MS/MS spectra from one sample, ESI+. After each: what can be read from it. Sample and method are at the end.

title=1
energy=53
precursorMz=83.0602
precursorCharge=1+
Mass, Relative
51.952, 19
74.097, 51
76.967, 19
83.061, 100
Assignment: Best ion formula, uncertain: C4H7N2+. It comes off at 1125 s.

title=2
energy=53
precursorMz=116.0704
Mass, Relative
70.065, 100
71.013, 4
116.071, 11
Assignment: Tentatively Proline, O=C(O)C1CCCN1 (C5H9NO2, [M+H]+). It comes off at 1125 s.
Peak assignments: m/z 116.071 precursor | m/z 70.065 C4H8N+ (loss of CH2O2)
Chance of each structure for C5H9NO2 [M+H]+: Proline, O=C(O)C1CCCN1 (58%) | something else (42%)

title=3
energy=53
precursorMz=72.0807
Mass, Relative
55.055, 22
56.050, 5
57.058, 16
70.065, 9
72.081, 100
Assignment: Composition C4H10N+; not identified further. It comes off at 1125 s.
Peak assignments: m/z 72.081 precursor | m/z 56.050 C3H6N+ (loss of CH4) | m/z 55.055 C4H7+ (loss of NH3)

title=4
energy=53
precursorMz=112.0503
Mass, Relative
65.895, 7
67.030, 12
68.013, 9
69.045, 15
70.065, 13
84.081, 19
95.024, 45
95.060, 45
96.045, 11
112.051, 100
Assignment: Composition C4H6N3O+; not identified further. It comes off at 1126 s.

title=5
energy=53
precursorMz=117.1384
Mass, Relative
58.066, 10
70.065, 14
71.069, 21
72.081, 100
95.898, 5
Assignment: Tentatively Tetramethylethylenediamine, CN(C)CCN(C)C (C6H16N2, [M+H]+). It comes off at 1126 s.
Peak assignments: m/z 72.081 C4H10N+ (loss of C2H7N) | m/z 58.066 C3H8N+ (loss of C3H9N)
Chance of each structure for C6H16N2 [M+H]+: Tetramethylethylenediamine, CN(C)CCN(C)C (63%) | N,N'-Diethylethylenediamine, CCNCCNCC (9%) | something else (28%)

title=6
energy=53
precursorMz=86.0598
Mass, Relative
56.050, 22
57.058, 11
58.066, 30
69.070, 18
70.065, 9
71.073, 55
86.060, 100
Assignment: C4H8NO+; most likely C4H7NO as [M+H]+. No structure assigned. The spectrum may be mixed. It comes off at 1126 s.

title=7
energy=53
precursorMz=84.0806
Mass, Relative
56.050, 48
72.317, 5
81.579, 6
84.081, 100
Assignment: Composition C5H10N+; not identified further. This scan alone may not settle the call. The spectrum may be mixed. It comes off at 1128 s.
Peak assignments: m/z 84.081 precursor | m/z 56.050 C3H6N+ (loss of C2H4)
Chance of each structure for C5H9N [M+H]+: Pentanenitrile, CCCCC#N (13%) | 2-Methylbutyronitrile, CCC(C)C#N (5%) | something else (82%)

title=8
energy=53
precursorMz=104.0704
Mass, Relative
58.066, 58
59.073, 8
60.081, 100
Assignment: C4H10NO2+; most likely C4H9NO2 as [M+H]+. No structure assigned. The spectrum may be mixed. It comes off at 1129 s.
Peak assignments: m/z 60.081 C3H10N+ (loss of CO2) | m/z 58.066 C3H8N+ (loss of CH2O2)

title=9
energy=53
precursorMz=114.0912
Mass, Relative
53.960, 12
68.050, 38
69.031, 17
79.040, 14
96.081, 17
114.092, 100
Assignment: Composition C6H12NO+; not identified further. The spectrum may be mixed. It comes off at 1129 s.
Peak assignments: m/z 114.092 precursor | m/z 96.081 C6H10N+ (loss of H2O) | m/z 68.050 C4H6N+ (loss of C2H6O)
Chance of each structure for C6H13NO2 [M+H-H2O]+: 4-(ethylamino)butanoic acid, CCNCCCC(=O)O (30%) | something else (70%)

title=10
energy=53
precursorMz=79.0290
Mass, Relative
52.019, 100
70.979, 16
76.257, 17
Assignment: Best ion formula, uncertain: C4H3N2+. This scan alone may not settle the call. It comes off at 1129 s.
Peak assignments: m/z 52.019 C3H2N+ (loss of HCN)
Chance of each structure for C4H2N2 [M+H]+: fumaronitrile, N#CC=CC#N (10%) | 2,6-diazabicyclo[2.2.0]hexa-1(6),2,4-triene, c1nc2ncc1-2 (3%) | something else (87%)

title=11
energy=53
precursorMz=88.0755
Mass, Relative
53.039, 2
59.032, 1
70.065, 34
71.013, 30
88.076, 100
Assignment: C4H10NO+; most likely C4H9NO as [M+H]+. No structure assigned. It comes off at 1132 s.
Peak assignments: m/z 88.076 precursor | m/z 70.065 C4H8N+ (loss of H2O) | m/z 53.039 C4H5+ (loss of H2O + NH3)
Chance of each structure for C4H9NO [M+H]+: 2-(1-Aziridinyl)ethanol, OCCN1CC1 (33%) | 3-aminobut-3-en-2-ol, C=C(N)C(C)O (8%) | 1-aminocyclobutan-1-ol, NC1(O)CCC1 (7%) | something else (52%)

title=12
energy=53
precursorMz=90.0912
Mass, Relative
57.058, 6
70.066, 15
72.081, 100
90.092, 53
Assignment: Tentatively Dimethylethanolamine, CN(C)CCO (C4H11NO, [M+H]+). The spectrum may be mixed. It comes off at 1132 s.
Peak assignments: m/z 90.092 precursor | m/z 72.081 C4H10N+ (loss of H2O)
Chance of each structure for C4H11NO [M+H]+: Dimethylethanolamine, CN(C)CCO (58%) | something else (42%)

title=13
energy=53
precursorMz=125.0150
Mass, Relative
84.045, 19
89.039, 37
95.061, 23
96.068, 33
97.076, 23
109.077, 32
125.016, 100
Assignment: Composition C7H6Cl+; not identified further. This scan alone may not settle the call. It comes off at 1132 s.

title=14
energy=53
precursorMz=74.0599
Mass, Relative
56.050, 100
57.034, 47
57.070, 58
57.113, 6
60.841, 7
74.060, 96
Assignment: Tentatively Aminoacetone, CC(=O)CN (C3H7NO, [M+H]+). The spectrum may be mixed. It comes off at 1132 s.
Peak assignments: m/z 74.060 precursor | m/z 57.034 C3H5O+ (loss of NH3) | m/z 56.050 C3H6N+ (loss of H2O)
Chance of each structure for C3H7NO [M+H]+: Aminoacetone, CC(=O)CN (51%) | something else (49%)

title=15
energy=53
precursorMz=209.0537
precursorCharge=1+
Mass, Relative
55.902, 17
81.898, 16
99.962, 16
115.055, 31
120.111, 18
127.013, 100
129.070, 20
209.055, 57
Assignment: Composition C12H12ClO+; not identified further. What was isolated is the M+2 isotope of that ion. It comes off at 1132 s.

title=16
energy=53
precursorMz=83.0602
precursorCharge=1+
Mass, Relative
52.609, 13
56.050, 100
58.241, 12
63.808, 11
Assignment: C4H7N2+; most likely C4H6N2 as [M+H]+. No structure assigned. This scan alone may not settle the call. It comes off at 1135 s.
Peak assignments: m/z 56.050 C3H6N+ (loss of HCN)
Chance of each structure for C4H6N2 [M+H]+: Fomepizole, Cc1cn[nH]c1 (34%) | 4-methylimidazole, Cc1cnc[nH]1 (6%) | something else (60%)

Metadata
Source: Rattus norvegicus
Acquired on: Thermo Q Exactive Orbitrap
Run details: health: chronic social isolation (depression model); treatment: vehicle (saline); time: 3 weeks treatment; material: serum; chromatography: HILIC; SeQuant ZIC-HILIC (150 x 2.1mm,5um); group: Chronic social isolation
Study: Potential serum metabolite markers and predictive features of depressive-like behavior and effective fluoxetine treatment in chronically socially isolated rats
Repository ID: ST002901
